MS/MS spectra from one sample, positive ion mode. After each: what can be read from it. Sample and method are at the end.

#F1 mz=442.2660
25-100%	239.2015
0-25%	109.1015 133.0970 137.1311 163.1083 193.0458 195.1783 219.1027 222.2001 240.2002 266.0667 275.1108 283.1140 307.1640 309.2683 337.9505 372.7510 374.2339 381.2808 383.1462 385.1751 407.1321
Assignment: By mass alone: 133.0970 C5H13N2O2+, 109.1015 C8H13+. Observed at 7.6 min.

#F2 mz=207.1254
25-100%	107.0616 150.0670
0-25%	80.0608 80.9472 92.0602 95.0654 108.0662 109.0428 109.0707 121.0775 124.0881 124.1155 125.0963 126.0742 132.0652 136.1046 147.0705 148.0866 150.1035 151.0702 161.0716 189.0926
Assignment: By mass alone: 148.0866 C8H10N3+. Observed at 11.4 min.

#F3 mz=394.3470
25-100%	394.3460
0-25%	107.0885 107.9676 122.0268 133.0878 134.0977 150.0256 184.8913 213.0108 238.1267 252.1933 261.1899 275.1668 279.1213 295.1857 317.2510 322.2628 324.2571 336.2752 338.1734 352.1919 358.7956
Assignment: Best ion formula, uncertain: C28H44N+. This spectrum alone may not be enough to confirm it. Observed at 9.7 min.

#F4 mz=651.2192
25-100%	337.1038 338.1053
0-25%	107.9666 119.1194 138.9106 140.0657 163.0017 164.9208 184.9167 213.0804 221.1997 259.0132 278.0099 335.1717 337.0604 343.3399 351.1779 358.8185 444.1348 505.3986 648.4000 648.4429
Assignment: Best ion formula, uncertain: C36H36NaO10+. (p = 0.60). Observed at 9.8 min.
Fragment ions: m/z 337.1038 C18H18NaO5+

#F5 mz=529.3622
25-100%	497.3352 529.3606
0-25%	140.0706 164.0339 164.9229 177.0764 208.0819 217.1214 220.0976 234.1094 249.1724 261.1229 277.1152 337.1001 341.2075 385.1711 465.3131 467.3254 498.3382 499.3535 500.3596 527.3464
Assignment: Candidate ion formulas, none certain: C31H49N2O5+ 0.22. Mass differences fit CH2O to 499.3535, CH4O to 497.3352. By mass alone: 140.0706 C7H10NO2+. Observed at 7.0 min.

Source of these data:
Source given for the study: Porites
Mass spectrometer: maXis
Study design: Metabolomics of coral and algal interface samples, with Porites coral listed as the organism. Blanks and pooled QC runs are included.
Method: maXis QTOF
Study: Coral Interface Metabolomics
Keywords: Coral
